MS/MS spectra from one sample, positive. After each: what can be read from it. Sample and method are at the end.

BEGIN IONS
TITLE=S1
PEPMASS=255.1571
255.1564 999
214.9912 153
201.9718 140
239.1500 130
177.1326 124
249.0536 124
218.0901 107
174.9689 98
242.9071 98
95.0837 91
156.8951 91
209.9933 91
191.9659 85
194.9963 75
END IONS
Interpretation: No annotation. It comes off at 7.3 min.

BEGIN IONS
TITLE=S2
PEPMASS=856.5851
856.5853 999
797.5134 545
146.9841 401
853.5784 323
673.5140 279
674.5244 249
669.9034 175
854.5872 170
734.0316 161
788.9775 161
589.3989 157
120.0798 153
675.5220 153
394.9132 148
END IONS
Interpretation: Composition C48H84NNaO8P+; not identified further. Another ion of the same compound would help confirm this. It comes off at 8.9 min.

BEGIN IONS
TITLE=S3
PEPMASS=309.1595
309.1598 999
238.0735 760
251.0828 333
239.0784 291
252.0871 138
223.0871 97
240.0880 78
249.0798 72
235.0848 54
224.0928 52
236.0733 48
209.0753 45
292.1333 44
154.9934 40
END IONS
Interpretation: Likely formula C19H20N2O2 ([M+H]+, ion C19H21N2O2+). This scan alone may not settle the call. It comes off at 9.0 min.
Fragment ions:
- 309.1598 C19H21N2O2+ (precursor)
- 292.1333 C19H18NO2+ loss of NH3
- 240.0880 C14H12N2O2+•
- 238.0735 C14H10N2O2+•
- 235.0848 C15H11N2O+ loss of C4H10O
- 223.0871 C14H11N2O+ loss of C5H10O

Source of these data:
Source: Mus musculus
Instrument: maXis
Health: autism spectrum disorder model
Title: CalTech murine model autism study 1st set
